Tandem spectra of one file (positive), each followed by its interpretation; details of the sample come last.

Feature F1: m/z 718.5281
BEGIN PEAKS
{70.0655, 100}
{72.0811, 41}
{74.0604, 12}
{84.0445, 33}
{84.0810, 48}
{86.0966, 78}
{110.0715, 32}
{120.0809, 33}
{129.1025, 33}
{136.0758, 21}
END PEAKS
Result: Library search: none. No formula scored well. By mass alone: 136.0758 C8H10NO+, 129.1025 C6H13N2O+, 120.0809 C8H10N+, 110.0715 C5H8N3+, 86.0966 C5H12N+, 84.0810 C5H10N+, 84.0445 C4H6NO+, 74.0604 C3H8NO+, 72.0811 C4H10N+, 70.0655 C4H8N+. RT 267 s.

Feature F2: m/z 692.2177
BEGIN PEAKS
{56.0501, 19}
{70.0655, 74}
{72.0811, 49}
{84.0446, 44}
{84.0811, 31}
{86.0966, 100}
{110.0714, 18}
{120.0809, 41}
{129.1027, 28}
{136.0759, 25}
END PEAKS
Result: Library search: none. No formula scored well. By mass alone: 136.0759 C8H10NO+, 129.1027 C6H13N2O+, 120.0809 C8H10N+, 110.0714 C5H8N3+, 86.0966 C5H12N+, 84.0811 C5H10N+, 84.0446 C4H6NO+, 72.0811 C4H10N+, 70.0655 C4H8N+, 56.0501 C3H6N+. RT 292 s.

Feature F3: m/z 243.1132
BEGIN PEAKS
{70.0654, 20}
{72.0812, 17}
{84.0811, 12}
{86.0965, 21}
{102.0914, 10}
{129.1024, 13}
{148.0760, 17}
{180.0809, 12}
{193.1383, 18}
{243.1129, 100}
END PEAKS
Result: The ion is C14H15N2O2+. RT 54 s.
Peaks: 70.0654 C4H8N+; 72.0812 C4H10N+; 84.0811 C5H10N+; 148.0760 C9H10NO+ loss of C5H5NO; 180.0809 C13H10N+ loss of CH5NO2; 243.1129 precursor

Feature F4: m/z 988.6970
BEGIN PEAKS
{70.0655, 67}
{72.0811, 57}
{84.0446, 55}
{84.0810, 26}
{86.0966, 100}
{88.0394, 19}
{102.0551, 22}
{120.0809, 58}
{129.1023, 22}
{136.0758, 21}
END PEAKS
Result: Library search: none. No formula scored well. By mass alone: 136.0758 C8H10NO+, 129.1023 C6H13N2O+, 120.0809 C8H10N+, 102.0551 C4H8NO2+, 88.0394 C3H6NO2+, 86.0966 C5H12N+, 84.0810 C5H10N+, 84.0446 C4H6NO+, 72.0811 C4H10N+, 70.0655 C4H8N+. RT 284 s.

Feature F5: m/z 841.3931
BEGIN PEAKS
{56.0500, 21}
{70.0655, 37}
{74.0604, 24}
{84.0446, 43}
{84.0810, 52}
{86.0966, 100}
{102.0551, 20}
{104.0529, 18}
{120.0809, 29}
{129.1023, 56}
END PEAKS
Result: Tentative composition C39H58N6NaO13+. Another ion of the same compound would help confirm this. RT 242 s.
Peaks: 56.0500 C3H6N+; 70.0655 C4H8N+; 74.0604 C3H8NO+; 84.0446 C4H6NO+; 84.0810 C5H10N+; 86.0966 C5H12N+; 102.0551 C4H8NO2+; 120.0809 C8H10N+; 129.1023 C6H13N2O+

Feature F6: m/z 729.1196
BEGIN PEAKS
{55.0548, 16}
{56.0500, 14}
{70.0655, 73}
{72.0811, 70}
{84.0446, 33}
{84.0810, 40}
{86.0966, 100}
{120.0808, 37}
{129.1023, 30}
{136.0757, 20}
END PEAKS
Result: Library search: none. No formula scored well. By mass alone: 136.0757 C8H10NO+, 129.1023 C6H13N2O+, 120.0808 C8H10N+, 86.0966 C5H12N+, 84.0810 C5H10N+, 84.0446 C4H6NO+, 72.0811 C4H10N+, 70.0655 C4H8N+, 56.0500 C3H6N+, 55.0548 C4H7+. RT 276 s.

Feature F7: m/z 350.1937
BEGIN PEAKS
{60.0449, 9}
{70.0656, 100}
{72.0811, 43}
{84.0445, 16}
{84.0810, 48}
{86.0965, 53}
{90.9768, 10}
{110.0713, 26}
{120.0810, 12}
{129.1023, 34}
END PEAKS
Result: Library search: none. No formula scored well. By mass alone: 129.1023 C6H13N2O+, 120.0810 C8H10N+, 110.0713 C5H8N3+, 86.0965 C5H12N+, 84.0810 C5H10N+, 84.0445 C4H6NO+, 72.0811 C4H10N+, 70.0656 C4H8N+, 60.0449 C2H6NO+. RT 86 s.

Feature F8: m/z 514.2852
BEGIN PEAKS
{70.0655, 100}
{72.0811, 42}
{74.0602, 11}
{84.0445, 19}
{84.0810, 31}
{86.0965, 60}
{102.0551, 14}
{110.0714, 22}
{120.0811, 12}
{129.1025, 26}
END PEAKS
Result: Tentative composition C23H40N5O8+. RT 154 s.
Peaks: 70.0655 C4H8N+; 72.0811 C4H10N+; 74.0602 C3H8NO+; 84.0445 C4H6NO+; 84.0810 C5H10N+; 86.0965 C5H12N+; 102.0551 C4H8NO2+; 110.0714 C5H8N3+; 120.0811 C8H10N+; 129.1025 C6H13N2O+

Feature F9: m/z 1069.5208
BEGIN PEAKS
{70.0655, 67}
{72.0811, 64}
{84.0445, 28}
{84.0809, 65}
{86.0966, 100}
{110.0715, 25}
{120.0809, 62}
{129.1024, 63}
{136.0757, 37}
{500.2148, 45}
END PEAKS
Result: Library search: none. No formula scored well. By mass alone: 136.0757 C8H10NO+, 129.1024 C6H13N2O+, 120.0809 C8H10N+, 110.0715 C5H8N3+, 86.0966 C5H12N+, 84.0809 C5H10N+, 84.0445 C4H6NO+, 72.0811 C4H10N+, 70.0655 C4H8N+. RT 256 s.

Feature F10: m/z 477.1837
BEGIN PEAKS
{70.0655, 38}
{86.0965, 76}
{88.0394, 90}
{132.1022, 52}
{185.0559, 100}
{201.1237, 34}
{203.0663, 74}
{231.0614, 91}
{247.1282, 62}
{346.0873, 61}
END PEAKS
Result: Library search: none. Ranked ion formulas (unconfirmed): C18H29N4O11+ 0.16. By mass alone: 132.1022 C6H14NO2+, 88.0394 C3H6NO2+, 86.0965 C5H12N+, 70.0655 C4H8N+. RT 60 s.

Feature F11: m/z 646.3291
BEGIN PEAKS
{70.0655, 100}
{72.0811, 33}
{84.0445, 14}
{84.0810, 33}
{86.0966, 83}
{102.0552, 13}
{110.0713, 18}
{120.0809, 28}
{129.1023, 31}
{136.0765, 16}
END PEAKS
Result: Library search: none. No formula scored well. By mass alone: 136.0765 C8H10NO+, 129.1023 C6H13N2O+, 120.0809 C8H10N+, 110.0713 C5H8N3+, 102.0552 C4H8NO2+, 86.0966 C5H12N+, 84.0810 C5H10N+, 84.0445 C4H6NO+, 72.0811 C4H10N+, 70.0655 C4H8N+. RT 201 s.

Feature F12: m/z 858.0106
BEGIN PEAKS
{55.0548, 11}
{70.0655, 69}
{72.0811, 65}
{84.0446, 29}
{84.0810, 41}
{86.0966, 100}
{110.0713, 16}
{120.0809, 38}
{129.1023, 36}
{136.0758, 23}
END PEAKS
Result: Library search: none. No formula scored well. By mass alone: 136.0758 C8H10NO+, 129.1023 C6H13N2O+, 120.0809 C8H10N+, 110.0713 C5H8N3+, 86.0966 C5H12N+, 84.0810 C5H10N+, 84.0446 C4H6NO+, 72.0811 C4H10N+, 70.0655 C4H8N+, 55.0548 C4H7+. RT 278 s.

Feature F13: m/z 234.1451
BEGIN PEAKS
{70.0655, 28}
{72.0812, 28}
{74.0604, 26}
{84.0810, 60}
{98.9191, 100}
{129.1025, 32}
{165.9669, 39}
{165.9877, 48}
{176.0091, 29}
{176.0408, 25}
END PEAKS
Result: The ion is C9H20N3O4+. A better scan would help confirm this. RT 14 s.

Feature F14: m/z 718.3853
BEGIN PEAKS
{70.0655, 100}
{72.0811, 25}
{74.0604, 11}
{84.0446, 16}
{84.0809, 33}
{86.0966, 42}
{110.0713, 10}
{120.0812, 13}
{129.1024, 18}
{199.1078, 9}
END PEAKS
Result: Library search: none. No formula scored well. By mass alone: 129.1024 C6H13N2O+, 120.0812 C8H10N+, 110.0713 C5H8N3+, 86.0966 C5H12N+, 84.0809 C5H10N+, 84.0446 C4H6NO+, 74.0604 C3H8NO+, 72.0811 C4H10N+, 70.0655 C4H8N+. RT 263 s.

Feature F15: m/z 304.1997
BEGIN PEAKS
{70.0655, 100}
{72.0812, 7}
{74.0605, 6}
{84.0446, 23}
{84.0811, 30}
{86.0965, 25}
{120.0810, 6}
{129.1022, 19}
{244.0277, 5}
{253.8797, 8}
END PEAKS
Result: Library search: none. No formula scored well. By mass alone: 129.1022 C6H13N2O+, 120.0810 C8H10N+, 86.0965 C5H12N+, 84.0811 C5H10N+, 84.0446 C4H6NO+, 74.0605 C3H8NO+, 72.0812 C4H10N+, 70.0655 C4H8N+. RT 96 s.

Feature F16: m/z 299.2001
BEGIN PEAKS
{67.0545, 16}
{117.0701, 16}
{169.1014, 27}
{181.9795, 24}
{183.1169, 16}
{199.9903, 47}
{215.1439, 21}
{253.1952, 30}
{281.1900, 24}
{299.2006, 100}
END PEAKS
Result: The ion is C20H27O2+. RT 243 s.
Peaks: 67.0545 C5H7+; 117.0701 C9H9+; 169.1014 C13H13+; 183.1169 C14H15+; 215.1439 C15H19O+ loss of C5H8O; 253.1952 C19H25+ loss of CH2O2; 281.1900 C20H25O+ loss of H2O; 299.2006 precursor

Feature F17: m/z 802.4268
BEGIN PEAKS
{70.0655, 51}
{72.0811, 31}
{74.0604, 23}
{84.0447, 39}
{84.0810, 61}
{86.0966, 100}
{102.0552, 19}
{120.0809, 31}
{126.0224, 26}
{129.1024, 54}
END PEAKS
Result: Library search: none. No formula scored well. By mass alone: 129.1024 C6H13N2O+, 120.0809 C8H10N+, 102.0552 C4H8NO2+, 86.0966 C5H12N+, 84.0810 C5H10N+, 84.0447 C4H6NO+, 74.0604 C3H8NO+, 72.0811 C4H10N+, 70.0655 C4H8N+. RT 237 s.

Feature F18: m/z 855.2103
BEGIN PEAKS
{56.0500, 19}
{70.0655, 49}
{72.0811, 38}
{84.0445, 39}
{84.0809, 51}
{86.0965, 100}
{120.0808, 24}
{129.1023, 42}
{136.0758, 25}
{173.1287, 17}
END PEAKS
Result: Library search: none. No formula scored well. By mass alone: 173.1287 C8H17N2O2+, 136.0758 C8H10NO+, 129.1023 C6H13N2O+, 120.0808 C8H10N+, 86.0965 C5H12N+, 84.0809 C5H10N+, 84.0445 C4H6NO+, 72.0811 C4H10N+, 70.0655 C4H8N+, 56.0500 C3H6N+. RT 274 s.

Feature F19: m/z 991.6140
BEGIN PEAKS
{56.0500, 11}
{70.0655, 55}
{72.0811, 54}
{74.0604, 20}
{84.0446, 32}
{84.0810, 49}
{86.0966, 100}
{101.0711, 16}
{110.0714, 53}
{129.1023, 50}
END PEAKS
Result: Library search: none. No formula scored well. By mass alone: 129.1023 C6H13N2O+, 110.0714 C5H8N3+, 101.0711 C4H9N2O+, 86.0966 C5H12N+, 84.0810 C5H10N+, 84.0446 C4H6NO+, 74.0604 C3H8NO+, 72.0811 C4H10N+, 70.0655 C4H8N+, 56.0500 C3H6N+. RT 206 s.

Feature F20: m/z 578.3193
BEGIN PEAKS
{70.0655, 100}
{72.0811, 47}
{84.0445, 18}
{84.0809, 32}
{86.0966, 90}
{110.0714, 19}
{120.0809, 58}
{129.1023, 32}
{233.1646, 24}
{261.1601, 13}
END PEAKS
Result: The ion is C28H44N5O8+. A better scan would help confirm this. RT 182 s.
Peaks: 70.0655 C4H8N+; 72.0811 C4H10N+; 84.0445 C4H6NO+; 84.0809 C5H10N+; 86.0966 C5H12N+; 110.0714 C5H8N3+; 120.0809 C8H10N+; 129.1023 C6H13N2O+; 233.1646 C14H21N2O+; 261.1601 C15H21N2O2+

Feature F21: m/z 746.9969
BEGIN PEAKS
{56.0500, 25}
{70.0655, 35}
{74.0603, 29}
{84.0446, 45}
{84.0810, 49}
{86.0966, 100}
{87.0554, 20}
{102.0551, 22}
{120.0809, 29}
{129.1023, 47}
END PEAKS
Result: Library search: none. No formula scored well. By mass alone: 129.1023 C6H13N2O+, 120.0809 C8H10N+, 102.0551 C4H8NO2+, 87.0554 C3H7N2O+, 86.0966 C5H12N+, 84.0810 C5H10N+, 84.0446 C4H6NO+, 74.0603 C3H8NO+, 70.0655 C4H8N+, 56.0500 C3H6N+. RT 240 s.

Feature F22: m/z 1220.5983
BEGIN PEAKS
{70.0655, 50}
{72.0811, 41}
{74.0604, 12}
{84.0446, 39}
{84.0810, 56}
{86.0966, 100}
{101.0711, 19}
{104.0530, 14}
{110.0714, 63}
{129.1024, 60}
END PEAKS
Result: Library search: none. No formula scored well. By mass alone: 129.1024 C6H13N2O+, 110.0714 C5H8N3+, 101.0711 C4H9N2O+, 86.0966 C5H12N+, 84.0810 C5H10N+, 84.0446 C4H6NO+, 74.0604 C3H8NO+, 72.0811 C4H10N+, 70.0655 C4H8N+. RT 206 s.

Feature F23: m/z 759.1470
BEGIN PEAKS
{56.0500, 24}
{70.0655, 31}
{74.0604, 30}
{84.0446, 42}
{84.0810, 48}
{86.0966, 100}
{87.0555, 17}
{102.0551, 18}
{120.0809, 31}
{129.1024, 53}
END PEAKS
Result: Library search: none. No formula scored well. By mass alone: 129.1024 C6H13N2O+, 120.0809 C8H10N+, 102.0551 C4H8NO2+, 87.0555 C3H7N2O+, 86.0966 C5H12N+, 84.0810 C5H10N+, 84.0446 C4H6NO+, 74.0604 C3H8NO+, 70.0655 C4H8N+, 56.0500 C3H6N+. RT 241 s.

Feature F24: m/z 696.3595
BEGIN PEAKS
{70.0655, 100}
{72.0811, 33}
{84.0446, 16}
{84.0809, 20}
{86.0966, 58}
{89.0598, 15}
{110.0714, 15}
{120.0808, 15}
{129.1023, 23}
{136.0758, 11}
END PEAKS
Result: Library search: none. No formula scored well. By mass alone: 136.0758 C8H10NO+, 129.1023 C6H13N2O+, 120.0808 C8H10N+, 110.0714 C5H8N3+, 89.0598 C4H9O2+, 86.0966 C5H12N+, 84.0809 C5H10N+, 84.0446 C4H6NO+, 72.0811 C4H10N+, 70.0655 C4H8N+. RT 195 s.

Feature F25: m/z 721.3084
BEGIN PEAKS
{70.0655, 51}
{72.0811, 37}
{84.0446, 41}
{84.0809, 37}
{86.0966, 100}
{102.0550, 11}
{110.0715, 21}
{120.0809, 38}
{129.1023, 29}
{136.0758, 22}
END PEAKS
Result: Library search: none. Ranked ion formulas (unconfirmed): C38H49N4O6S2+ 0.34. By mass alone: 136.0758 C8H10NO+, 129.1023 C6H13N2O+, 120.0809 C8H10N+, 110.0715 C5H8N3+, 102.0550 C4H8NO2+, 86.0966 C5H12N+, 84.0809 C5H10N+, 84.0446 C4H6NO+, 72.0811 C4H10N+, 70.0655 C4H8N+. RT 294 s.

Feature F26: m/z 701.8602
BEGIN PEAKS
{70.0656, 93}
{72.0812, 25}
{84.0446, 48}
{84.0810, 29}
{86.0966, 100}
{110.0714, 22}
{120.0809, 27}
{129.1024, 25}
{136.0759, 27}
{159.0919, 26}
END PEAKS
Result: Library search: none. No formula scored well. By mass alone: 159.0919 C10H11N2+, 136.0759 C8H10NO+, 129.1024 C6H13N2O+, 120.0809 C8H10N+, 110.0714 C5H8N3+, 86.0966 C5H12N+, 84.0810 C5H10N+, 84.0446 C4H6NO+, 72.0812 C4H10N+, 70.0656 C4H8N+. RT 290 s.

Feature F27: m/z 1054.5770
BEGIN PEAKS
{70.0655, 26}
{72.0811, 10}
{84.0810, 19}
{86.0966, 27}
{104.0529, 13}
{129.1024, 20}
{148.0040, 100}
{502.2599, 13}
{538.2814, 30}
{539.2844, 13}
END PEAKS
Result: The ion is C52H90N2NaO14S2+. The selected precursor is its M+1 isotope peak. RT 225 s.

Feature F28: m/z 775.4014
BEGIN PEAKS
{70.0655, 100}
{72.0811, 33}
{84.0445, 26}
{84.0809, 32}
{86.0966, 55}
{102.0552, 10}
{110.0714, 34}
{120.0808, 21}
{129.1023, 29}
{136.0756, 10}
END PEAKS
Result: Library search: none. No formula scored well. By mass alone: 129.1023 C6H13N2O+, 120.0808 C8H10N+, 110.0714 C5H8N3+, 102.0552 C4H8NO2+, 86.0966 C5H12N+, 84.0809 C5H10N+, 84.0445 C4H6NO+, 72.0811 C4H10N+, 70.0655 C4H8N+. RT 212 s.

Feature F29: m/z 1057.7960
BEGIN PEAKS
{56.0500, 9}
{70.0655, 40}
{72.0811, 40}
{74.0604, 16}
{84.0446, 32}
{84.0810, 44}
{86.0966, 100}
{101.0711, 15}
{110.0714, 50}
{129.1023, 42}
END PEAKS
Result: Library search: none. No formula scored well. By mass alone: 129.1023 C6H13N2O+, 110.0714 C5H8N3+, 101.0711 C4H9N2O+, 86.0966 C5H12N+, 84.0810 C5H10N+, 84.0446 C4H6NO+, 74.0604 C3H8NO+, 72.0811 C4H10N+, 70.0655 C4H8N+, 56.0500 C3H6N+. RT 204 s.

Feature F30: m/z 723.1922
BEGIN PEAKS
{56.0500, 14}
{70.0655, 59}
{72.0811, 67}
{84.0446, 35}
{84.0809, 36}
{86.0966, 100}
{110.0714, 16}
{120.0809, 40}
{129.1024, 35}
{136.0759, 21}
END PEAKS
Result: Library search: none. No formula scored well. By mass alone: 136.0759 C8H10NO+, 129.1024 C6H13N2O+, 120.0809 C8H10N+, 110.0714 C5H8N3+, 86.0966 C5H12N+, 84.0809 C5H10N+, 84.0446 C4H6NO+, 72.0811 C4H10N+, 70.0655 C4H8N+, 56.0500 C3H6N+. RT 280 s.

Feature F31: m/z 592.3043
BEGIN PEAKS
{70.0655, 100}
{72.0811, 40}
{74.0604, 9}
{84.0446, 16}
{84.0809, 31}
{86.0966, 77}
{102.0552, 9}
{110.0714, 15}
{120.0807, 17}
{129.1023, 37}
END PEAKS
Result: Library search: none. No formula scored well. By mass alone: 129.1023 C6H13N2O+, 120.0807 C8H10N+, 110.0714 C5H8N3+, 102.0552 C4H8NO2+, 86.0966 C5H12N+, 84.0809 C5H10N+, 84.0446 C4H6NO+, 74.0604 C3H8NO+, 72.0811 C4H10N+, 70.0655 C4H8N+. RT 186 s.

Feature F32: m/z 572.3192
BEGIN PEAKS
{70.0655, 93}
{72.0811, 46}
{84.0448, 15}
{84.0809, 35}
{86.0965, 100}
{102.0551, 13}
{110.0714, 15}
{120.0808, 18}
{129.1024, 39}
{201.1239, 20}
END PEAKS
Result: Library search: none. Ranked ion formulas (unconfirmed): C27H46N3O10+ 0.16. By mass alone: 129.1024 C6H13N2O+, 120.0808 C8H10N+, 110.0714 C5H8N3+, 102.0551 C4H8NO2+, 86.0965 C5H12N+, 84.0809 C5H10N+, 84.0448 C4H6NO+, 72.0811 C4H10N+, 70.0655 C4H8N+. RT 196 s.

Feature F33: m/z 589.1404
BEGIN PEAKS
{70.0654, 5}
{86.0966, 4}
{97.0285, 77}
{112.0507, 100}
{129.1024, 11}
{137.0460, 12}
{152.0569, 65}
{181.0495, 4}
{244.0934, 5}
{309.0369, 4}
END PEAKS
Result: [M+H]+ of C19H25N8O12P; a weak lead is Nc1ccn(C2OC(COP(=O)(O)OC3C(CO)OC(n4cnc5c(=O)[nH]c(N)nc54)C3O)C(O)C2O)c(=O)n1 or something close to it. RT 24 s.
Peaks: 70.0654 C4H8N+; 86.0966 C5H12N+; 97.0285 C5H5O2+; 112.0507 C4H6N3O+; 129.1024 C6H13N2O+; 137.0460 C5H5N4O+; 152.0569 C5H6N5O+
Possible structures for C19H25N8O12P [M+H]+ (probability): Nc1ccn(C2OC(COP(=O)(O)OC3C(CO)OC(n4cnc5c(=O)[nH]c(N)nc54)C3O)C(O)C2O)c(=O)n1: 0.16; Nc1ccn(C2OC(CO)C(OP(=O)(O)OCC3OC(n4cnc5c(=O)[nH]c(N)nc54)C(O)C3O)C2O)c(=O)n1: 0.06; N=c1ccn(C2OC(CO)C(O)C2OP(=O)(O)OCC2OC(n3cnc4c(O)nc(=N)[nH]c43)C(O)C2O)c(O)n1: 0.03; none of these: 0.75

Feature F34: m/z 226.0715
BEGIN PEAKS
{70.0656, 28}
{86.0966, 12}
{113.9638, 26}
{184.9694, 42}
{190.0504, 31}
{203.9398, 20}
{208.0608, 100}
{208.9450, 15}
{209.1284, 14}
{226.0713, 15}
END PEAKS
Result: Tentative composition C10H12NO5+. RT 60 s.
Peaks: 70.0656 C4H8N+; 190.0504 C10H8NO3+ loss of 2 H2O; 208.0608 C10H10NO4+ loss of H2O; 226.0713 precursor
